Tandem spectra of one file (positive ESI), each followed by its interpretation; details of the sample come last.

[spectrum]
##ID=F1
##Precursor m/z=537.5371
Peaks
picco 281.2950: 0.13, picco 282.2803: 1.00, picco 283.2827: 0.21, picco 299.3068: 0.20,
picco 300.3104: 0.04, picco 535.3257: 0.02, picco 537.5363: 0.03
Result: [M+H]+ of C34H68N2O2; a weak lead is N-[2-(hexadecanoylamino)ethyl]hexadecanamide, CCCCCCCCCCCCCCCC(=O)NCCNC(=O)CCCCCCCCCCCCCCC or something close to it. Confidence 0.68. It comes off at 12.0 min.
Peaks:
  m/z 537.5363 C34H69N2O2+ (precursor)
  m/z 299.3068 C18H39N2O+
  m/z 282.2803 C18H36NO+
  m/z 281.2950 C18H37N2+
Chance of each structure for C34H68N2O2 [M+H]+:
  N-[2-(hexadecanoylamino)ethyl]hexadecanamide, CCCCCCCCCCCCCCCC(=O)NCCNC(=O)CCCCCCCCCCCCCCC (0.68)
  something else (0.32)

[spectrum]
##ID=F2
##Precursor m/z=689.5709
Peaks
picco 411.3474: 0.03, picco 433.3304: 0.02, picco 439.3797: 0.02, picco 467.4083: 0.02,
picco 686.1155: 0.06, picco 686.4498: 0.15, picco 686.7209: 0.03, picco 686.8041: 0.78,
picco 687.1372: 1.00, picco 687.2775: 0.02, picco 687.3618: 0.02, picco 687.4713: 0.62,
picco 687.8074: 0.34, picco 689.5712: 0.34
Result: Best ion formula, uncertain: C41H78NaO6+. Some main peaks are unassigned, so the spectrum may be mixed. It comes off at 12.0 min.

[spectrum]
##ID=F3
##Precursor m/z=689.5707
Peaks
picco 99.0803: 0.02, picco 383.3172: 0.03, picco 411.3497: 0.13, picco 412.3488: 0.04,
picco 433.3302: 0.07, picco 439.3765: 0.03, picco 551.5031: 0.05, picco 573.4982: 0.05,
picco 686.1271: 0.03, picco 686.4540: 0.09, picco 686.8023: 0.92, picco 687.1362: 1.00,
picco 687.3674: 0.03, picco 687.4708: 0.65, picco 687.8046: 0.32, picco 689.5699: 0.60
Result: Best ion formula, uncertain: C41H78NaO6+. Some main peaks are unassigned, so the spectrum may be mixed. It comes off at 12.1 min.

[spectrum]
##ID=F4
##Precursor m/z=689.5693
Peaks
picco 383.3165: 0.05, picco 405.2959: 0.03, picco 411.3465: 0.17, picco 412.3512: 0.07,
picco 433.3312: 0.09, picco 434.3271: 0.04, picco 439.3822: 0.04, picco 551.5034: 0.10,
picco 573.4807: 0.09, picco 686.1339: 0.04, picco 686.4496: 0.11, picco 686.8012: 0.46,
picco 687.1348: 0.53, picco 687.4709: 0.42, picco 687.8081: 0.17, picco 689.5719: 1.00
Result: Best ion formula, uncertain: C41H78NaO6+. Some main peaks are unassigned, so the spectrum may be mixed. It comes off at 12.2 min.

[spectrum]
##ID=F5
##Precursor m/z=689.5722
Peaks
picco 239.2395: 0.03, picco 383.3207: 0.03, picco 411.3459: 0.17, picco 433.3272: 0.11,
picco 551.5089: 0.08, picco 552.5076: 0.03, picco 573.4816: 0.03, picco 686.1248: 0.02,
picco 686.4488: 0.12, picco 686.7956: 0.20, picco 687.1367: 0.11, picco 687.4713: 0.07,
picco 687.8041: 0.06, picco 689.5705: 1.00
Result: Best ion formula, uncertain: C41H78NaO6+. It comes off at 12.2 min.

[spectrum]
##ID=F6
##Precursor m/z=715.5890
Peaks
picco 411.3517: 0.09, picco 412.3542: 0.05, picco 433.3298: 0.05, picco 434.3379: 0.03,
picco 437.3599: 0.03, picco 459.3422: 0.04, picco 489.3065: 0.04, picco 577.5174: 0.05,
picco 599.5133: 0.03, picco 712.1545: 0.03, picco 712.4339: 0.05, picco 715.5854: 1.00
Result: Best ion formula, uncertain: C43H80NaO6+. Confidence 0.61. It comes off at 12.3 min.
Peaks:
  m/z 715.5854 C43H80NaO6+ (precursor)
  m/z 459.3422 C27H48NaO4+

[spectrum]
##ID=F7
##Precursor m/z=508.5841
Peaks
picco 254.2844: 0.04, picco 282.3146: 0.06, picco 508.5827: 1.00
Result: Best ion formula, uncertain: C35H74N+. Confidence 0.53. It comes off at 12.3 min.
Peaks:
  m/z 508.5827 C35H74N+ (precursor)
  m/z 282.3146 C19H40N+
  m/z 254.2844 C17H36N+
Chance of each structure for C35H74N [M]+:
  hexadecyl-dioctyl-propylazanium, CCCCCCCCCCCCCCCC[N+](CCC)(CCCCCCCC)CCCCCCCC (0.07)
  trioctyl(undecyl)azanium, CCCCCCCCCCC[N+](CCCCCCCC)(CCCCCCCC)CCCCCCCC (0.05)
  something else (0.88)

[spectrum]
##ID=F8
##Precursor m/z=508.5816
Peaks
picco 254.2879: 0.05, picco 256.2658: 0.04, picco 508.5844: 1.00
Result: Best ion formula, uncertain: C35H74N+. A better scan would help confirm this. It comes off at 12.4 min.

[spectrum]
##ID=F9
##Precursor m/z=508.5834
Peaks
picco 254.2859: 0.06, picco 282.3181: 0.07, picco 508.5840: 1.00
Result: Best ion formula, uncertain: C35H74N+. A better scan would help confirm this. It comes off at 12.5 min.

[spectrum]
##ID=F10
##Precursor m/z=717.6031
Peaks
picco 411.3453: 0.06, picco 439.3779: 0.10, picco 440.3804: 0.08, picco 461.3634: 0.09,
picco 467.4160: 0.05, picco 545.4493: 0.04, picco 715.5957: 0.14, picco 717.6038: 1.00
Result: The ion is C43H82NaO6+. A better scan would help confirm this. It comes off at 12.8 min.

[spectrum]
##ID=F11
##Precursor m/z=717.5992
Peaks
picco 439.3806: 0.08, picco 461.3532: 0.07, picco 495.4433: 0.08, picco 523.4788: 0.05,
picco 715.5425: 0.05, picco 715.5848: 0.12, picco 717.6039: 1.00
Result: The ion is C43H82NaO6+. It comes off at 12.8 min.

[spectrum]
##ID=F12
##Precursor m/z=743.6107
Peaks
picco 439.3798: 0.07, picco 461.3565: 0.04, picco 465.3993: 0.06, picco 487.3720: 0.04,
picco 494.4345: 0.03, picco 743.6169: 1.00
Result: Likely formula C45H84O6 ([M+Na]+, ion C45H84NaO6+). Likely class: Glycerolipids. Confidence 0.88. It comes off at 13.0 min.
Peaks:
  m/z 743.6169 C45H84NaO6+ (precursor)
  m/z 487.3720 C29H52NaO4+
  m/z 461.3565 C27H50NaO4+
  m/z 439.3798 C27H51O4+

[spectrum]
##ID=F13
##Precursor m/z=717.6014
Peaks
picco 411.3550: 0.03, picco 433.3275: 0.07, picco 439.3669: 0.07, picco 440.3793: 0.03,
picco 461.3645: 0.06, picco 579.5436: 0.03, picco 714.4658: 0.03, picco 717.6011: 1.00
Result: The ion is C43H82NaO6+. A better scan would help confirm this. It comes off at 13.0 min.

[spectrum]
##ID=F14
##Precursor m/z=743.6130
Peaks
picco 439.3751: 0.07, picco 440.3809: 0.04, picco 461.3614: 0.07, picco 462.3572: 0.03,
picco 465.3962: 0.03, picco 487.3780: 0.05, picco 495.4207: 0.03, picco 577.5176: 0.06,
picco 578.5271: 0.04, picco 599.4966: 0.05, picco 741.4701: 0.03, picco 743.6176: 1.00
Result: Likely formula C45H84O6 ([M+Na]+, ion C45H84NaO6+). Likely class: Glycerolipids. A better scan would help confirm this. Confidence 0.88. It comes off at 13.0 min.
Peaks:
  m/z 743.6176 C45H84NaO6+ (precursor)
  m/z 599.4966 C37H68NaO4+ (loss of C8H16O2)
  m/z 487.3780 C29H52NaO4+
  m/z 465.3962 C29H53O4+

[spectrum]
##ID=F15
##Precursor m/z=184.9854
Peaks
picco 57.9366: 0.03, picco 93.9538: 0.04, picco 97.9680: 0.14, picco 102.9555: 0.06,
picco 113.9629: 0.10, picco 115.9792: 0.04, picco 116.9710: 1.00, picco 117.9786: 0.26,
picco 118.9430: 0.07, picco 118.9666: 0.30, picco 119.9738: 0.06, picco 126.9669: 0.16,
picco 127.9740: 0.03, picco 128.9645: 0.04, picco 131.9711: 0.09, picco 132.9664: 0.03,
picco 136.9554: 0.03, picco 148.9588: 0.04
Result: Reads as inorganic or metal-containing ion. Confidence 0.80. It comes off at 13.2 min.

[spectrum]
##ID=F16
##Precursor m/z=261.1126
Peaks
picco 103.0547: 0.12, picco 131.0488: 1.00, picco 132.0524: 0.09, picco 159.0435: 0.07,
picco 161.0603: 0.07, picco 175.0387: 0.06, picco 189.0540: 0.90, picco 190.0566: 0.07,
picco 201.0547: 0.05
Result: [M+H]+ of C15H16O4; a weak lead is Isomeranzin, COc1ccc2ccc(=O)oc2c1CC(=O)C(C)C or something close to it. Confidence 0.56. It comes off at 13.9 min.
Peaks:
  m/z 201.0547 C12H9O3+ (loss of C3H8O)
  m/z 189.0540 C11H9O3+ (loss of C4H8O)
  m/z 175.0387 C10H7O3+ (loss of C5H10O)
  m/z 161.0603 C10H9O2+ (loss of C5H8O2)
  m/z 159.0435 C10H7O2+ (loss of C5H10O2)
  m/z 131.0488 C9H7O+ (loss of C6H10O3)
  m/z 103.0547 C8H7+ (loss of C7H10O4)
Chance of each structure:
  Meranzin, COc1ccc2ccc(=O)oc2c1CC(O)C(C)(C)O as [M+H-H2O]+ (0.13)
  Isomeranzin, COc1ccc2ccc(=O)oc2c1CC(=O)C(C)C as [M+H]+ (0.09)
  Meranzin, COc1ccc2ccc(=O)oc2c1CC1OC1(C)C as [M+H]+ (0.08)
  something else (0.70)

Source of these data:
Source given for the study: food metagenome
MS platform: maXis
Extract: ethanol-water
Material: food
Method: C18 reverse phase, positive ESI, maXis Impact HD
Dataset: GFOP - Food - Plate1-26;28
